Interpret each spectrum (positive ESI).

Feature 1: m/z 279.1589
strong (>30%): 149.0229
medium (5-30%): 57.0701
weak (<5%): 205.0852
[M+H]+ of C16H22O4; a weak lead is Dibutyl phthalate, CCCCOC(=O)c1ccccc1C(=O)OCCCC or something close to it. Class: Benzene and substituted derivatives. (p = 0.55).
Candidates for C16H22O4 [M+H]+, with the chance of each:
  Dibutyl phthalate, CCCCOC(=O)c1ccccc1C(=O)OCCCC: 0.55
  Diisobutyl phthalate, CC(C)COC(=O)c1ccccc1C(=O)OCC(C)C: 0.11
  none of these: 0.34
Peak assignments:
  m/z 57.0701 C4H9+
  m/z 149.0229 C8H5O3+

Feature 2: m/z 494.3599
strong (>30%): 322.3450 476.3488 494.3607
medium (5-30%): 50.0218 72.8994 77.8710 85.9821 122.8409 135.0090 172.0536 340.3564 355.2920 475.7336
Tentative composition C25H53NO6P+.

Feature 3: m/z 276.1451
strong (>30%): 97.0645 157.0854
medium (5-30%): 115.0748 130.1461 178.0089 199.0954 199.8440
Tentative formulas, best first: C12H22NO6+ (score 0.33, explains 77%). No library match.

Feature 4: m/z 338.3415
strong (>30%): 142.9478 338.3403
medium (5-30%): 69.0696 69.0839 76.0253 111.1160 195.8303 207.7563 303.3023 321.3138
Tentative composition C22H44NO+.

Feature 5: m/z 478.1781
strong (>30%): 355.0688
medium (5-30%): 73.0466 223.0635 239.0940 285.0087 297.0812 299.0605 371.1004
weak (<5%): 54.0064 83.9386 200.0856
Reads as siloxane background ion. (p = 0.95).

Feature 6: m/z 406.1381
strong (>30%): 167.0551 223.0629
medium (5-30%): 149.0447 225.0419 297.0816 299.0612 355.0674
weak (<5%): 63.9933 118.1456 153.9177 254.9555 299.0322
Reads as siloxane background ion. (p = 0.95).

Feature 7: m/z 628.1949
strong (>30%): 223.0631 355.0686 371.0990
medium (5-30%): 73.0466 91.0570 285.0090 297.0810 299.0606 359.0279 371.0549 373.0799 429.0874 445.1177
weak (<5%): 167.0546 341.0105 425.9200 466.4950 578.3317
Reads as siloxane background ion. (p = 0.95).

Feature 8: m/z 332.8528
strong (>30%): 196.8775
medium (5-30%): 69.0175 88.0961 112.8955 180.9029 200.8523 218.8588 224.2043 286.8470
Reads as inorganic or metal-containing ion. (p = 0.80).

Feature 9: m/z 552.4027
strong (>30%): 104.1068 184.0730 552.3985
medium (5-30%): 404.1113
C28H59NO7P+; most likely C28H58NO7P as [M+H]+. No structure assigned. (p = 0.88).
Peak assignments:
  m/z 104.1068 C5H14NO+
  m/z 184.0730 C5H15NO4P+
  m/z 552.3985 C28H59NO7P+ (precursor)

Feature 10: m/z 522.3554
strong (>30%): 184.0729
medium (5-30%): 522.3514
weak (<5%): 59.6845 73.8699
Ion formula C26H53NO7P+; adduct and structure open. This scan alone may not settle the call. (p = 0.98).
Peak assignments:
  m/z 184.0729 C5H15NO4P+
  m/z 522.3514 C26H53NO7P+ (precursor)

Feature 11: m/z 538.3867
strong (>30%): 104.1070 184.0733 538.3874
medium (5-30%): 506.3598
Tentatively the lipid LPC 19:0 (C27H56NO7P, [M+H]+). (p = 0.61).
Peak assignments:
  m/z 104.1070 C5H14NO+
  m/z 184.0733 C5H15NO4P+
  m/z 506.3598 C26H53NO6P+ (CH4O lost)
  m/z 538.3874 C27H57NO7P+ (precursor)

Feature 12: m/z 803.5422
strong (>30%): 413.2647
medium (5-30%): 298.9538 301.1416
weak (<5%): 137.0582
Tentative composition C48H76NaO8+. (p = 0.88).
Peak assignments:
  m/z 413.2647 C24H38NaO4+

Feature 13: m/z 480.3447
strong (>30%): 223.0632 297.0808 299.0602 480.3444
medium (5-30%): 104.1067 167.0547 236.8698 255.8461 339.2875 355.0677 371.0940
Reads as siloxane background ion. (p = 0.95).

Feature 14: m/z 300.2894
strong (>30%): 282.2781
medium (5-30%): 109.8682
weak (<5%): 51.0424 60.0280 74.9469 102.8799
Tentatively the lipid SPB 18:1;O2 (C18H37NO2, [M+H]+). (p = 0.56).
Peak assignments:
  m/z 282.2781 C18H36NO+ (H2O lost)

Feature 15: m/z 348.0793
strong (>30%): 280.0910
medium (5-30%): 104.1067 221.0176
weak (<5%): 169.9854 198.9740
Tentative formulas, best first: C13H15N3NaO7+ (score 0.08, explains 89%). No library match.

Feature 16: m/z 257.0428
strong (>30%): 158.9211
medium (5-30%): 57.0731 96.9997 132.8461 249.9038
Reads as inorganic or metal-containing ion. (p = 0.65).

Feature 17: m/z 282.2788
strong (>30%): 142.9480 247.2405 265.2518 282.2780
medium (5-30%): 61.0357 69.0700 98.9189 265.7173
Ion formula C18H36NO+; adduct and structure open.

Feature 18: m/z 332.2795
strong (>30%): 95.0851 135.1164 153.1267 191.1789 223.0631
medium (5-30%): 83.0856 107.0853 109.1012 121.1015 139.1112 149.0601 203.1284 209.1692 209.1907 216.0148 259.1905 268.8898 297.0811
Tentative composition C18H38NO4+. (p = 0.62).
Peak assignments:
  m/z 83.0856 C6H11+
  m/z 95.0851 C7H11+
  m/z 107.0853 C8H11+
  m/z 109.1012 C8H13+
  m/z 121.1015 C9H13+
  m/z 135.1164 C10H15+
  m/z 139.1112 C9H15O+
  m/z 153.1267 C10H17O+
  m/z 259.1905 C14H27O4+ (C4H11N lost)

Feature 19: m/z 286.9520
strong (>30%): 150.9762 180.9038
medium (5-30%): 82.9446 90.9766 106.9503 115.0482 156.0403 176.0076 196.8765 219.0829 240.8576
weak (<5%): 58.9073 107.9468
Reads as inorganic or metal-containing ion. (p = 0.80).

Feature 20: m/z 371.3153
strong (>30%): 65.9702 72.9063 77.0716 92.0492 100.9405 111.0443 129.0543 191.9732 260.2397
Tentative composition C22H43O4+. Some main peaks are unassigned, so the spectrum may be mixed.

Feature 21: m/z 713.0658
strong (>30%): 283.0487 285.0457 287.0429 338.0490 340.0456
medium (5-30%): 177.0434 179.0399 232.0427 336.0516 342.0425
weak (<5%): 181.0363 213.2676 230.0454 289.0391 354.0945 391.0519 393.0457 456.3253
Tentative formulas, best first: C18H26N4O24P+ (score 0.08, explains 95%). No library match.

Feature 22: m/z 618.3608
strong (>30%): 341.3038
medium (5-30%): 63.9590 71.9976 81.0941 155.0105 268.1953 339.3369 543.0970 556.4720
Tentatively the lipid LPI 18:0 (C27H53O12P, [M+NH4]+). (p = 0.51).
Peak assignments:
  m/z 155.0105 C3H8O5P+
  m/z 341.3038 C21H41O3+

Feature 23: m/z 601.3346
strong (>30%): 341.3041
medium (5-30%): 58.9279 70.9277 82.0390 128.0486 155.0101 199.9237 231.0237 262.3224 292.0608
Tentatively the lipid LPI 18:0 (C27H53O12P, [M+H]+). (p = 0.51).
Peak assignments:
  m/z 155.0101 C3H8O5P+
  m/z 341.3041 C21H41O3+

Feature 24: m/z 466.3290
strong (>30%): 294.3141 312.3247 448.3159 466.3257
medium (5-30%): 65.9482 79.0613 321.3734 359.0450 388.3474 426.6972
Tentative composition C23H49NO6P+. This spectrum alone may not be enough to confirm it. (p = 0.77).
Peak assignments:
  m/z 294.3141 C20H40N+
  m/z 312.3247 C20H42NO+
  m/z 448.3159 C23H47NO5P+ (H2O lost)
  m/z 466.3257 C23H49NO6P+ (precursor)

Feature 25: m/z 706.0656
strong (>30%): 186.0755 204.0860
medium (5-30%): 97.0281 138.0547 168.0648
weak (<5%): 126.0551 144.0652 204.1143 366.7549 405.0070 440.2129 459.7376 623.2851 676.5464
Tentative formulas, best first: C30H21NNaO18+ (score 0.27, explains 79%); C25H25NO21P+ (score 0.08, explains 79%). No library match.

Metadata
Sample origin: Homo sapiens
Mass spectrometer: Thermo Q Exactive Orbitrap
Material: prostate cancer cells
Extract: butanol-methanol 1:1
Strain: CWR22res
Genotype: empty vector control
Sample metadata: chromatography: Reversed phase; Acquity CSH C18 (100 x 2.1mm, 1.7um); condition: CWR22res_EV
Study: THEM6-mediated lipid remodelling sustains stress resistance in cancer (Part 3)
